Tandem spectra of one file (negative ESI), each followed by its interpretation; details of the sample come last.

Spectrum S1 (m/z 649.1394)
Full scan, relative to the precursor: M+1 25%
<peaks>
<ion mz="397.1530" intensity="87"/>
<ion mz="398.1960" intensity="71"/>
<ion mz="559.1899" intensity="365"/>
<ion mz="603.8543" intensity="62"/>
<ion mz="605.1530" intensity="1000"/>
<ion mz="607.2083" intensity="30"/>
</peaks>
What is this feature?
Candidate ion formulas, none certain: C21H35N2O17P2- (63% of fragment height). Elutes at 73.6 min. Energy setting: 35.

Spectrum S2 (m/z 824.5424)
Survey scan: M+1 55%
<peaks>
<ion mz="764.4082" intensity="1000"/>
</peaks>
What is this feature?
Ion formula probably C45H79NO10P-. A better scan would help confirm this. Much of the strong signal is not assigned to this ion. Elutes at 75.7 min. Energy setting: 35.

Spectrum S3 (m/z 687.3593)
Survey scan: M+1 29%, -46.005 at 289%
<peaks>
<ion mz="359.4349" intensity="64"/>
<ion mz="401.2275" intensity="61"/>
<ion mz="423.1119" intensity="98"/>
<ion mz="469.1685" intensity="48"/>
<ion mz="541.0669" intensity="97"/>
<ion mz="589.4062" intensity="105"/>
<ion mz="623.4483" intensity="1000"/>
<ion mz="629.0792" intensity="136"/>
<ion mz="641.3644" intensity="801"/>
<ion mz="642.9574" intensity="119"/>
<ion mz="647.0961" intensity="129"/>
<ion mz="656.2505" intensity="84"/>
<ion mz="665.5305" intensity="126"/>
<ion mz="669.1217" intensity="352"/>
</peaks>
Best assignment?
Ion formula probably C34H55O14-. Much of the strong signal is not assigned to this ion. Elutes at 76.5 min. Energy setting: 35.

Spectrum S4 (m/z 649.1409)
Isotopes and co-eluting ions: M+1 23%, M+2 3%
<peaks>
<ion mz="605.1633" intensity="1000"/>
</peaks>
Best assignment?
Candidate ion formulas, none certain: C40H26O7P- (55% of fragment height). Elutes at 76.6 min. Energy setting: 35.

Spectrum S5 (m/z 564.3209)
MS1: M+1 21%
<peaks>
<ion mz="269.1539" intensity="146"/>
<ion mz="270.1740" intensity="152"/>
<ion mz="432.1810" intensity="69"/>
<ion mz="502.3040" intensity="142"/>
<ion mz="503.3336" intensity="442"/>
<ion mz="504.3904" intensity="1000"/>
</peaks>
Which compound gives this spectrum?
Ion formula probably C27H49NO9P-. The selected precursor is its M+2 isotope peak. Elutes at 76.7 min. Energy setting: 35.

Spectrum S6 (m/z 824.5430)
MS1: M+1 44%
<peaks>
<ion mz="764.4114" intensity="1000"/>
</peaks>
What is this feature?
Ion formula probably C45H79NO10P-. Much of the strong signal is not assigned to this ion. Elutes at 77.0 min. Energy setting: 35.

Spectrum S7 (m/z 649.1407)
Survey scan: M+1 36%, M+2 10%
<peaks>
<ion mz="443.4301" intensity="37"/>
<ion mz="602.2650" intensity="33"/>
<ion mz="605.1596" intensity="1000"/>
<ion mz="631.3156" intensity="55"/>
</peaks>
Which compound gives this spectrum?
Candidate ion formulas, none certain: C33H31O10P2- (34% of fragment height). Elutes at 77.2 min. Energy setting: 35.

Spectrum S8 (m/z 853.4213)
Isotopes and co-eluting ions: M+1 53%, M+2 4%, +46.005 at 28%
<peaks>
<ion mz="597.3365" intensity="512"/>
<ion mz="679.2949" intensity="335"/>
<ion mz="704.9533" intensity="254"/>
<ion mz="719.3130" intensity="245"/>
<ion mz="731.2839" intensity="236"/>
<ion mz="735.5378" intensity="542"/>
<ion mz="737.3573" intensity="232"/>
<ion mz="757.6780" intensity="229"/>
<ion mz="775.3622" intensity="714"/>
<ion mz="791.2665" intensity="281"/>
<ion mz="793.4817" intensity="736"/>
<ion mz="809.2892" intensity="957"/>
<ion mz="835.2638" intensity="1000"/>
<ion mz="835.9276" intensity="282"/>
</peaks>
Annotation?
Ion formula probably C43H65O17-. Much of the strong signal is not assigned to this ion. Elutes at 78.0 min. Energy setting: 35.

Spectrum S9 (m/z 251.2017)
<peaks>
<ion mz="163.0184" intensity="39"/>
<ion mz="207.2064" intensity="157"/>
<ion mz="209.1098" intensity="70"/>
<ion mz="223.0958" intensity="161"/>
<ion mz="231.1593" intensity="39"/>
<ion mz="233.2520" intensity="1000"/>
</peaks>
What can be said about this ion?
Ion formula probably C16H27O2-. This ion alone may not settle the call. The spectrum may be mixed. Elutes at 78.1 min. Energy setting: 35.

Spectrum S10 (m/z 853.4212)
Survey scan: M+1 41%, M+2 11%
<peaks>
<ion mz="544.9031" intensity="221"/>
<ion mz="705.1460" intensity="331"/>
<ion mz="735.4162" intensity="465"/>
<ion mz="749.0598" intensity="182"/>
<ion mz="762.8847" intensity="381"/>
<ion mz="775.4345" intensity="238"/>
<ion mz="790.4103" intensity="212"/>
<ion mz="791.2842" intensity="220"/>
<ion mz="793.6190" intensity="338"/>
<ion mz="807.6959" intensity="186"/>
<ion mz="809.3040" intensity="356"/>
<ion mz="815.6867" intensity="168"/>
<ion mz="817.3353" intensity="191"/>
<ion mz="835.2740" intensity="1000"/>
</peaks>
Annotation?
Ion formula probably C43H65O17-. Much of the strong signal is not assigned to this ion. Elutes at 79.0 min. Energy setting: 35.

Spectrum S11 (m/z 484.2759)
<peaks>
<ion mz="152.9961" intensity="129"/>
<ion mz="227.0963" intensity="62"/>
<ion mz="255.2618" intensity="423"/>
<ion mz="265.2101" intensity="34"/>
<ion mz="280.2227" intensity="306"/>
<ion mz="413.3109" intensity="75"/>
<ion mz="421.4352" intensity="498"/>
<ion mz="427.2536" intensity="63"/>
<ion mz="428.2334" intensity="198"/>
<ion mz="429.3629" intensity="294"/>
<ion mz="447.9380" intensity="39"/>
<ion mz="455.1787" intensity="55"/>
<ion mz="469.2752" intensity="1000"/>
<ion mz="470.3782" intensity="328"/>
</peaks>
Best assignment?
Ion formula probably C22H44O9P-. The selected precursor is its M+1 isotope peak. Elutes at 80.7 min. Energy setting: 35.

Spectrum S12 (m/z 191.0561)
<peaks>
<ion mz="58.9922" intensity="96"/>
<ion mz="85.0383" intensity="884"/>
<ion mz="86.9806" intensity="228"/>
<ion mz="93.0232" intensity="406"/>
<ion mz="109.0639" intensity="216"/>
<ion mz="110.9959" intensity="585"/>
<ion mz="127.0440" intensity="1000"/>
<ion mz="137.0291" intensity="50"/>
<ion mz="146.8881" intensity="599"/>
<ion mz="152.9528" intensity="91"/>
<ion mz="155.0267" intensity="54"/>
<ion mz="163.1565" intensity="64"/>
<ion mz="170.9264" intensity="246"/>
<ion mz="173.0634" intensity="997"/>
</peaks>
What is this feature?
Ion formula probably C7H11O6-. Much of the strong signal is not assigned to this ion. Elutes at 84.2 min. Energy setting: 35.

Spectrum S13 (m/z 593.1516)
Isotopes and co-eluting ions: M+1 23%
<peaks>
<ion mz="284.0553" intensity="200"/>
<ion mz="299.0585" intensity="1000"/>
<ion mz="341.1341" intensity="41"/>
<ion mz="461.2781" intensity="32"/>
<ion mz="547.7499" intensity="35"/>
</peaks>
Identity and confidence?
Ion formula probably C27H29O15-. Elutes at 84.3 min. Energy setting: 35.

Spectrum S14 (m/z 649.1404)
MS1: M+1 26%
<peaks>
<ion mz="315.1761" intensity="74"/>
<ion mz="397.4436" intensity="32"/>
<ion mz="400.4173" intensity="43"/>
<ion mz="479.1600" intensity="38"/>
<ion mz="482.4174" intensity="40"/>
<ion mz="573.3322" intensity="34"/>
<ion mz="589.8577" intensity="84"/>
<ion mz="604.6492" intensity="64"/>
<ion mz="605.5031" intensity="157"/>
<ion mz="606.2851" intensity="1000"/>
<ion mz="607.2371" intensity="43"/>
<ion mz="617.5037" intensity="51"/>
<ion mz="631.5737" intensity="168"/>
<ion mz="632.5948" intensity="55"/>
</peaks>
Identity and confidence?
Ion formula probably C29H29O17-. Much of the strong signal is not assigned to this ion. Elutes at 84.7 min. Energy setting: 35.

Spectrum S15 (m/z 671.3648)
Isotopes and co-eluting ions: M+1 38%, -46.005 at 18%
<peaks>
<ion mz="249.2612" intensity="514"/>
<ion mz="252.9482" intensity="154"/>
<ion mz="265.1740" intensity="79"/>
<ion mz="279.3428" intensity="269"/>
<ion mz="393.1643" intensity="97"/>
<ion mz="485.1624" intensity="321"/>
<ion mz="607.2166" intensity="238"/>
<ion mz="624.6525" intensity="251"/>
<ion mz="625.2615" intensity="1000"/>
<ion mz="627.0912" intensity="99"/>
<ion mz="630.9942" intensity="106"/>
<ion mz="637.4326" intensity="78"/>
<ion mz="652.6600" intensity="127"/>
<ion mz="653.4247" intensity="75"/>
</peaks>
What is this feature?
Ion formula probably C34H55O13-. Much of the strong signal is not assigned to this ion. Elutes at 86.7 min. Energy setting: 35.

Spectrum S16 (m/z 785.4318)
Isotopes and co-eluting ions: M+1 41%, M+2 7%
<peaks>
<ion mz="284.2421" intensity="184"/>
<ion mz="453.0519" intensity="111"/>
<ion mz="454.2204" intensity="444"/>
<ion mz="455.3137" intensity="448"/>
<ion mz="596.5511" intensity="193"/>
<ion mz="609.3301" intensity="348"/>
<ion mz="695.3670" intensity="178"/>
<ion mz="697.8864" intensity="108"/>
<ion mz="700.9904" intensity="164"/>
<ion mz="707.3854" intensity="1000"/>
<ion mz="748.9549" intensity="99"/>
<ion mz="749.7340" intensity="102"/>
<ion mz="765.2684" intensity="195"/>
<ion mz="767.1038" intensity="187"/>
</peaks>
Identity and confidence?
Ion formula probably C40H65O15-. Confidence 0.66. Elutes at 89.5 min. Energy setting: 35.
Peak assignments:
- 454.2204 = C23H34O9-•
- 609.3301 = C32H49O11- (C8H16O4 lost)
- 695.3670 = C36H55O13- (C4H10O2 lost)
- 707.3854 = C34H59O15- (C6H6 lost)

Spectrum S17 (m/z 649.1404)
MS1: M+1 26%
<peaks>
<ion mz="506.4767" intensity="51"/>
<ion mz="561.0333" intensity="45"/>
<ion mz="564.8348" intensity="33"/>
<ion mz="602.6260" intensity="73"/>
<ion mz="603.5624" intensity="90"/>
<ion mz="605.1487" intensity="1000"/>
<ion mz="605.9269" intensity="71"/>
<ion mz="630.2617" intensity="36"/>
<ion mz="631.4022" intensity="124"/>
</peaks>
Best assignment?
Candidate ion formulas, none certain: C29H29O17- (21% of fragment height). Elutes at 89.8 min. Energy setting: 35.

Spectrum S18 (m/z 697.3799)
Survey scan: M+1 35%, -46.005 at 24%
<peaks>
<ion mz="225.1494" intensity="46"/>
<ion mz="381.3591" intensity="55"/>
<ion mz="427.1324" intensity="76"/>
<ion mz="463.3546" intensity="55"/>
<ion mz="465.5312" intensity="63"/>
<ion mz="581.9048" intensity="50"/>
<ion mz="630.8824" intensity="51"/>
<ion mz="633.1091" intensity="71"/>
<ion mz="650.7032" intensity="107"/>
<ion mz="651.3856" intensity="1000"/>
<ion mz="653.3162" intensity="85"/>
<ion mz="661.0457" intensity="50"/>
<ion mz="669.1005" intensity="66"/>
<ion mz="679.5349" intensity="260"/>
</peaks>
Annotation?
Ion formula probably C36H57O13-. Much of the strong signal is not assigned to this ion. Elutes at 89.9 min. Energy setting: 35.

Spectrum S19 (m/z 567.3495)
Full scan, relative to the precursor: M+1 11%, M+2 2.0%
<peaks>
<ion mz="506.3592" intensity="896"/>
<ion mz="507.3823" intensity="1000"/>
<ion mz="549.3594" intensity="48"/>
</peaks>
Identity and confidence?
Ion formula probably C27H53NO9P-. The selected precursor is its M+1 isotope peak. Elutes at 90.0 min. Energy setting: 35.

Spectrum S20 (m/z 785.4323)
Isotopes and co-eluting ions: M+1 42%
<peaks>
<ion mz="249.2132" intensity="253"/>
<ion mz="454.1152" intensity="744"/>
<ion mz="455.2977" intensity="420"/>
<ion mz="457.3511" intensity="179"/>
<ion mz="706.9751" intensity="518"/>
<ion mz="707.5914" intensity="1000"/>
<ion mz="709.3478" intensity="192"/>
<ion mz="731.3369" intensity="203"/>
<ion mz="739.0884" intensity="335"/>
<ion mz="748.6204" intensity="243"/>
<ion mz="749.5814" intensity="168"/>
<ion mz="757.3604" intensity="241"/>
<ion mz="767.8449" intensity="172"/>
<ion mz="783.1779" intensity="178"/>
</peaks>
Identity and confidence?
Ion formula probably C40H65O15-. Much of the strong signal is not assigned to this ion. Elutes at 90.1 min. Energy setting: 35.

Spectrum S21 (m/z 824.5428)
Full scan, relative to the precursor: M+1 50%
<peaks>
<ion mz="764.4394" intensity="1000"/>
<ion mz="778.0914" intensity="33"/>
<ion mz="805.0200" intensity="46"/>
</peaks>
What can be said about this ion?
Ion formula probably C45H79NO10P-. Much of the strong signal is not assigned to this ion. Elutes at 91.5 min. Energy setting: 35.

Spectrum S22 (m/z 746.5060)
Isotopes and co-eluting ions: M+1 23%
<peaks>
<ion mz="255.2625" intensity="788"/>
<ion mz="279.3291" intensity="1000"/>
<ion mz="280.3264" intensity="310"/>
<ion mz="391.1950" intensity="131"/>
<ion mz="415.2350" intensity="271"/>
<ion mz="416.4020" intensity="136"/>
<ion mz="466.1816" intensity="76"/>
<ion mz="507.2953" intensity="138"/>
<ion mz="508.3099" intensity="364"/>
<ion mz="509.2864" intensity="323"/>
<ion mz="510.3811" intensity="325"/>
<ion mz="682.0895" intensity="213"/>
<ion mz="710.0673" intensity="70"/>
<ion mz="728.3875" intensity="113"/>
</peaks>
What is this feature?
Ion formula probably C40H74O10P-. The selected precursor is its M+1 isotope peak. Elutes at 92.5 min. Energy setting: 35.

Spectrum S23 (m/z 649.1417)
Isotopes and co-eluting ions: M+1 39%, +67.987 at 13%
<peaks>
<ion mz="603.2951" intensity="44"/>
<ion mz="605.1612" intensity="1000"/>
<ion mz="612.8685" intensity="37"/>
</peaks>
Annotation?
Candidate ion formulas, none certain: C21H35N2O17P2- (45% of fragment height). Elutes at 93.0 min. Energy setting: 35.

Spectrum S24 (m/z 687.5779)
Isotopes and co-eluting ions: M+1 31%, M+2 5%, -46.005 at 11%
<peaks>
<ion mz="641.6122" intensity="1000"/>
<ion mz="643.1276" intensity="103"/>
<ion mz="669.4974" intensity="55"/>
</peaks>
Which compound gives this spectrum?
Ion formula probably C40H79O8-. Much of the strong signal is not assigned to this ion. Elutes at 97.4 min. Energy setting: 35.

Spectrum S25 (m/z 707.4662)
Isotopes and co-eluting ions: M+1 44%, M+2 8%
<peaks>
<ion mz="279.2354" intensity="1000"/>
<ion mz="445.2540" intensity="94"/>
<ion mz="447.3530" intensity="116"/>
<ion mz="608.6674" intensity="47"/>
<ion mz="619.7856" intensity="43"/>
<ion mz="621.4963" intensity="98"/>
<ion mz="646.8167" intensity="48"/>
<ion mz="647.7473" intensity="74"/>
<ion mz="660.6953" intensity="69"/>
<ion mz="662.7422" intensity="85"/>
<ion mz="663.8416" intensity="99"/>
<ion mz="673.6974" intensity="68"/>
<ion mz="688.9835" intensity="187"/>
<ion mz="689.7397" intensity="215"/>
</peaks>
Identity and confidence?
Ion formula probably C40H68O8P-. Elutes at 97.7 min. Energy setting: 35.

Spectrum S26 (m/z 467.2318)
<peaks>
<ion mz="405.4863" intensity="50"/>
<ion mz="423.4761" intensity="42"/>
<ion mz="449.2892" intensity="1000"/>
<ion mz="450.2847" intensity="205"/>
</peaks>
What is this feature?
Ion formula probably C21H39O9S-. Much of the strong signal is not assigned to this ion. Elutes at 98.8 min. Energy setting: 35.

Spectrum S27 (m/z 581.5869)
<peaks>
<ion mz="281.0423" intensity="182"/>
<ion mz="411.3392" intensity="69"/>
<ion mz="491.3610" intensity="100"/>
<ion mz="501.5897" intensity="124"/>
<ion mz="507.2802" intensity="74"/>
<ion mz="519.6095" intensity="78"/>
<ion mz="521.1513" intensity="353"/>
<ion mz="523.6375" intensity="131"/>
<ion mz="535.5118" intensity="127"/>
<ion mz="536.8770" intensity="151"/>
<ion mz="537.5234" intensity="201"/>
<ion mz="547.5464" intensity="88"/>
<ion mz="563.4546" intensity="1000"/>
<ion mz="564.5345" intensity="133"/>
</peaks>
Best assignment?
Ion formula probably C38H77O3-. Much of the strong signal is not assigned to this ion. The spectrum may be mixed. Elutes at 98.8 min. Energy setting: 35.

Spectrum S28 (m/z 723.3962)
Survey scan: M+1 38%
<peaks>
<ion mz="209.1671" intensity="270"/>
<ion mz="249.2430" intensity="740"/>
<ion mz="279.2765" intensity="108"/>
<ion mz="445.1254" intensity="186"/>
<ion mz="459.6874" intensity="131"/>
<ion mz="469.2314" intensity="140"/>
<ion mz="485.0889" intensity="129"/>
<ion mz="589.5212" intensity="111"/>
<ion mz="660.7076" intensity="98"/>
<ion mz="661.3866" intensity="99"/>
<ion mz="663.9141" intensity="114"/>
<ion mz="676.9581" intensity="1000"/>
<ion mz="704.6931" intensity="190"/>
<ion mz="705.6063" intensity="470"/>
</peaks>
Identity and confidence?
Ion formula probably C38H59O13-. Much of the strong signal is not assigned to this ion. Elutes at 99.8 min. Energy setting: 35.

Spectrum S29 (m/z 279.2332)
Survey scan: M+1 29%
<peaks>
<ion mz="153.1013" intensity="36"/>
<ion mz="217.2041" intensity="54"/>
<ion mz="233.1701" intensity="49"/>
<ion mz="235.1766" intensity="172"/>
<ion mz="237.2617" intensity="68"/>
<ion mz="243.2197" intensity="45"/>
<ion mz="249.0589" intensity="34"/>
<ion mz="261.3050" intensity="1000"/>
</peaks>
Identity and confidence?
Ion formula probably C18H31O2-. This ion alone may not settle the call. Much of the strong signal is not assigned to this ion. Elutes at 101.4 min. Energy setting: 35.

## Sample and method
Listed for the study as a whole: Petroselinum crispum, blank sample
MS platform: LTQ-FT (Thermo Fisher Scientific)
Sample: tissue: shoot; cultivar: Paramount; treatment: greenhouse grown
Project: LC-MS analysis of parsley
